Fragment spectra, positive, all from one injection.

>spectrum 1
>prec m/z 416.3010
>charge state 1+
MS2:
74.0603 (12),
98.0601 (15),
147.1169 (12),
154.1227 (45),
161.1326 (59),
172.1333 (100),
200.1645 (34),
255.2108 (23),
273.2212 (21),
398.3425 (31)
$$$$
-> Tentative composition C22H42NO6+. This spectrum alone may not be enough to confirm it. Estimated probability 0.60. RT = 8.9 min.
Annotated peaks: 273.2212 C19H29O+ (C3H13NO5 lost); 255.2108 C19H27+ (C3H15NO6 lost); 200.1645 C11H22NO2+; 172.1333 C9H18NO2+; 161.1326 C12H17+; 154.1227 C9H16NO+; 147.1169 C11H15+

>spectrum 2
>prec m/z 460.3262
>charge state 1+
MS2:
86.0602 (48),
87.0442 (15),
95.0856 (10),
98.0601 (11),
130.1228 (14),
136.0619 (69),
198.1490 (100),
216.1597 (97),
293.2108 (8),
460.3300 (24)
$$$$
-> Tentative composition C24H46NO7+. Estimated probability 0.89. RT = 9.0 min.
Annotated peaks: 460.3300 C24H46NO7+ (precursor); 216.1597 C11H22NO3+; 198.1490 C11H20NO2+; 130.1228 C7H16NO+; 98.0601 C5H8NO+; 95.0856 C7H11+; 87.0442 C4H7O2+; 86.0602 C4H8NO+

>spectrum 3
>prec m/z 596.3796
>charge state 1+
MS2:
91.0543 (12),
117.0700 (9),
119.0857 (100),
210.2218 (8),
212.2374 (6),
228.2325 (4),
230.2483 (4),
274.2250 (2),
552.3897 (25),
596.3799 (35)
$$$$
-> Tentative formulas, best first: C32H54NO9+ 0.86. If C32H54NO9+: fragments: 552.3897 C31H54NO7+, 230.2483 C14H32NO+, 228.2325 C14H30NO+, 212.2374 C14H30N+, 210.2218 C14H28N+, 119.0857 C9H11+, 117.0700 C9H9+, 91.0543 C7H7+. Precursor loses CO2 to 552.3897. RT = 9.0 min

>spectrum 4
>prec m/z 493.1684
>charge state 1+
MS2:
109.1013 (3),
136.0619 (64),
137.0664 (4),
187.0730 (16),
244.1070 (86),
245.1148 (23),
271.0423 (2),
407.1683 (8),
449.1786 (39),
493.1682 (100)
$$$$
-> C22H30NaO11+; most likely C22H30O11 as [M+Na]+. No structure assigned. Estimated probability 0.70. RT = 9.2 min.
Annotated peaks: 493.1682 C22H30NaO11+ (precursor); 449.1786 C21H30NaO9+ (CO2 lost); 407.1683 C19H28NaO8+ (C3H2O3 lost); 245.1148 C13H18NaO3+; 244.1070 C13H17NaO3+•; 187.0730 C10H12NaO2+

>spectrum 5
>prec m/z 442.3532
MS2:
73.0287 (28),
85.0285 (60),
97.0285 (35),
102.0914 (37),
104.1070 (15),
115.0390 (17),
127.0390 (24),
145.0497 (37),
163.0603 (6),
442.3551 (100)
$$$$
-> Tentative composition C25H48NO5+. This scan alone may not settle the call. Estimated probability 0.87. RT = 9.2 min.
Annotated peaks: 442.3551 C25H48NO5+ (precursor); 163.0603 C6H11O5+; 145.0497 C6H9O4+; 127.0390 C6H7O3+; 115.0390 C5H7O3+; 104.1070 C5H14NO+; 102.0914 C5H12NO+; 97.0285 C5H5O2+; 85.0285 C4H5O2+; 73.0287 C3H5O2+

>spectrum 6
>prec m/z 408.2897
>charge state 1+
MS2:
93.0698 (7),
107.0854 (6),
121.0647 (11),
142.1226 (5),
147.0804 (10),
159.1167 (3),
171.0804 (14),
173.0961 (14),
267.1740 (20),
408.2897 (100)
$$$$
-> C27H38NO2+; most likely C27H37NO2 as [M+H]+. No structure assigned. Estimated probability 0.87. RT = 8.8 min.
Annotated peaks: 408.2897 C27H38NO2+ (precursor); 267.1740 C19H23O+ (C8H15NO lost); 173.0961 C12H13O+; 171.0804 C12H11O+; 159.1167 C12H15+; 147.0804 C10H11O+; 142.1226 C8H16NO+; 121.0647 C8H9O+; 107.0854 C8H11+; 93.0698 C7H9+

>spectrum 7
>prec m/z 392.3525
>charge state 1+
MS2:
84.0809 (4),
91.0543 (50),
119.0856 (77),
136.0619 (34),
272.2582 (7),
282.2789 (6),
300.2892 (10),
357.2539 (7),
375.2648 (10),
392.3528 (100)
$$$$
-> Tentative composition C25H46NO2+. Estimated probability 0.57. RT = 9.1 min.
Annotated peaks: 392.3528 C25H46NO2+ (precursor); 300.2892 C18H38NO2+ (C7H8 lost); 282.2789 C18H36NO+ (C7H10O lost); 272.2582 C16H34NO2+ (C9H12 lost); 119.0856 C9H11+; 91.0543 C7H7+; 84.0809 C5H10N+

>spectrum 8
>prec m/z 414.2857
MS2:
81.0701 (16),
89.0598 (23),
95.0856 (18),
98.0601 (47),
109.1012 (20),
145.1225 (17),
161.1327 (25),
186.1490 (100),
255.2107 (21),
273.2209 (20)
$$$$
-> Tentative composition C22H40NO6+. This scan alone may not settle the call. Estimated probability 0.89. RT = 8.9 min.
Annotated peaks: 273.2209 C19H29O+ (C3H11NO5 lost); 255.2107 C19H27+ (C3H13NO6 lost); 186.1490 C10H20NO2+; 161.1327 C12H17+; 145.1225 C8H17O2+; 109.1012 C8H13+; 98.0601 C5H8NO+; 95.0856 C7H11+; 81.0701 C6H9+

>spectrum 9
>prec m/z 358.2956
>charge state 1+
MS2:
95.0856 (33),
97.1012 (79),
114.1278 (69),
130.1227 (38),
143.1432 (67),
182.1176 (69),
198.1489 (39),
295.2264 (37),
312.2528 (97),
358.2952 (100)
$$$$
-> Ion formula C20H40NO4+; adduct and structure open. This scan alone may not settle the call. Estimated probability 0.93. RT = 9.3 min.
Annotated peaks: 358.2952 C20H40NO4+ (precursor); 312.2528 C18H34NO3+ (C2H6O lost); 295.2264 C18H31O3+ (C2H9NO lost); 198.1489 C11H20NO2+ (C9H20O2 lost); 182.1176 C10H16NO2+ (C10H24O2 lost); 143.1432 C9H19O+; 130.1227 C7H16NO+; 114.1278 C7H16N+; 97.1012 C7H13+; 95.0856 C7H11+

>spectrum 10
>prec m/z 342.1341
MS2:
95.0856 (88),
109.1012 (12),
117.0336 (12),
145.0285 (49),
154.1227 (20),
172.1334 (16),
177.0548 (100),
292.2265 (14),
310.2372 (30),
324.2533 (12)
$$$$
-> Tentative composition C19H20NO5+. Estimated probability 0.53. RT = 8.9 min.
Possible structures for C19H19NO5 [M+H]+ (probability): COc1cc(C=CNC(=O)C=Cc2ccc(O)c(OC)c2)ccc1O: 0.16; not listed: 0.84
Annotated peaks: 177.0548 C10H9O3+ (C9H11NO2 lost); 145.0285 C9H5O2+ (C10H15NO3 lost); 117.0336 C8H5O+; 109.1012 C8H13+; 95.0856 C7H11+

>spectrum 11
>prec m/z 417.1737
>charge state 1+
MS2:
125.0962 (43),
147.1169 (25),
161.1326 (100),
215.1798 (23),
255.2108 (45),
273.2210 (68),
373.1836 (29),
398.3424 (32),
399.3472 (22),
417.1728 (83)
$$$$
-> Precursor loses CO2 to 373.1836. Low-mass fragments fit 161.1326 C12H17+, 147.1169 C11H15+, 125.0962 C8H13O+. RT = 9.2 min

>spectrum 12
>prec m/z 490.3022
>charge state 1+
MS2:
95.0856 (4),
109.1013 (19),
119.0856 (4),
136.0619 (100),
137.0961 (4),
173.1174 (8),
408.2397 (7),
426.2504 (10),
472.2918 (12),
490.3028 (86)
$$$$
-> C25H40N5O5+; most likely C25H39N5O5 as [M+H]+. No structure assigned. Estimated probability 0.79. RT = 9.0 min.
Annotated peaks: 490.3028 C25H40N5O5+ (precursor); 472.2918 C25H38N5O4+ (H2O lost); 426.2504 C23H32N5O3+ (C2H8O2 lost); 408.2397 C23H30N5O2+ (C2H10O3 lost); 173.1174 C9H17O3+; 136.0619 C5H6N5+; 109.1013 C8H13+

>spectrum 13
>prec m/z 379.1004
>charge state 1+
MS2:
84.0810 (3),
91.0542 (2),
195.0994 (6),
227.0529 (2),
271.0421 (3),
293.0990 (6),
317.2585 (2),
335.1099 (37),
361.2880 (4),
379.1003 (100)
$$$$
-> C16H20NaO9+; most likely C16H20O9 as [M+Na]+. No structure assigned. Estimated probability 0.84. RT = 9.3 min.
Possible structures for C16H20O9 [M+Na]+ (probability): O=C(O)CC(=O)OCC1OC(OCc2ccccc2)C(O)C(O)C1O: 0.49; not listed: 0.51
Annotated peaks: 379.1003 C16H20NaO9+ (precursor); 335.1099 C15H20NaO7+ (CO2 lost); 293.0990 C13H18NaO6+ (C3H2O3 lost); 271.0421 C9H12NaO8+ (C7H8O lost); 227.0529 C8H12NaO6+ (C8H8O3 lost); 195.0994 C9H16NaO3+ (C7H4O6 lost); 91.0542 C7H7+

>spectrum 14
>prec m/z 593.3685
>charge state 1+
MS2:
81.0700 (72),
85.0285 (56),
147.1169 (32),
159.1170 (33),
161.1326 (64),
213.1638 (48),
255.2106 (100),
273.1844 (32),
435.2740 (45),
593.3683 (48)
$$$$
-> C33H53O9+; most likely C33H52O9 as [M+H]+. No structure assigned. Likely class: Steroids and steroid derivatives. Estimated probability 0.71. RT = 8.8 min.
Annotated peaks: 593.3683 C33H53O9+ (precursor); 435.2740 C25H39O6+ (C8H14O3 lost); 273.1844 C18H25O2+; 255.2106 C19H27+; 213.1638 C16H21+; 161.1326 C12H17+; 159.1170 C12H15+; 147.1169 C11H15+; 85.0285 C4H5O2+; 81.0700 C6H9+

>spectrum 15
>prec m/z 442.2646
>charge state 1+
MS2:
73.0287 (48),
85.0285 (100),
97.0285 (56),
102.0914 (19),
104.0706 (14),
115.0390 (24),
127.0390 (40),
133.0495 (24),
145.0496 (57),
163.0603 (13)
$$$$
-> [M+NH4]+ of C19H36O10; probably CCCCCCCCOC1OC(COC2OCC(O)C(O)C2O)C(O)C(O)C1O or a near isomer. Likely class: Fatty Acyls. Estimated probability 0.86. RT = 9.1 min.
Annotated peaks: 163.0603 C6H11O5+; 145.0496 C6H9O4+; 133.0495 C5H9O4+; 127.0390 C6H7O3+; 115.0390 C5H7O3+; 97.0285 C5H5O2+; 85.0285 C4H5O2+; 73.0287 C3H5O2+

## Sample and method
Organism: Solanum lycopersicum
MS platform: Q Exactive
Time: 1 days post planting
Method: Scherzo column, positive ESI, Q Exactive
Material: Seedling
Extract: methanol-water (1:1)
Title: Tomato Endophyte Positive Mode
